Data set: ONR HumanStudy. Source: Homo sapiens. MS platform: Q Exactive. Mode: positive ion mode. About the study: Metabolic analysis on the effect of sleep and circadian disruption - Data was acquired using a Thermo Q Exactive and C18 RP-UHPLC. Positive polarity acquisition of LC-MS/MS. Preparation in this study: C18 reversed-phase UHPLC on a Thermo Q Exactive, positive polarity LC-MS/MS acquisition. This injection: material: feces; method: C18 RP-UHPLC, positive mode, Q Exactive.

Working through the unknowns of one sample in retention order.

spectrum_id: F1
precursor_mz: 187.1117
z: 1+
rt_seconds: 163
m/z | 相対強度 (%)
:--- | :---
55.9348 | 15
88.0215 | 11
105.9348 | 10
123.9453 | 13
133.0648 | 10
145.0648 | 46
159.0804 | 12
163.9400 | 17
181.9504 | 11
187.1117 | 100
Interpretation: The ion is C13H15O+. This scan alone may not settle the call.

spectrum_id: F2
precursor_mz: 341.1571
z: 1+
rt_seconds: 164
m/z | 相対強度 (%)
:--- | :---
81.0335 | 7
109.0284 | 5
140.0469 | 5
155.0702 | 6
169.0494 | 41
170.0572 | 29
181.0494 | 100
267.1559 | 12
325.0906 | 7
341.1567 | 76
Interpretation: Tentative composition C15H26NaO7+. This ion alone may not settle the call.
Fragment ions: 81.0335 C5H5O+; 109.0284 C6H5O2+; 155.0702 C8H11O3+; 169.0494 C8H9O4+; 181.0494 C9H9O4+; 267.1559 C13H24NaO4+; 341.1567 C15H26NaO7+ (precursor)

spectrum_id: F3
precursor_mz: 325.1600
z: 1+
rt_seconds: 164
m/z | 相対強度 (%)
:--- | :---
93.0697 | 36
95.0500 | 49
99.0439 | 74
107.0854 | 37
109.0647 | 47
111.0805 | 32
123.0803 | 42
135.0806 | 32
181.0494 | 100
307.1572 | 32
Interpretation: Tentative composition C17H25O6+.
Fragment ions: 93.0697 C7H9+; 95.0500 C6H7O+; 99.0439 C5H7O2+; 107.0854 C8H11+; 109.0647 C7H9O+; 111.0805 C7H11O+; 135.0806 C9H11O+; 181.0494 C9H9O4+
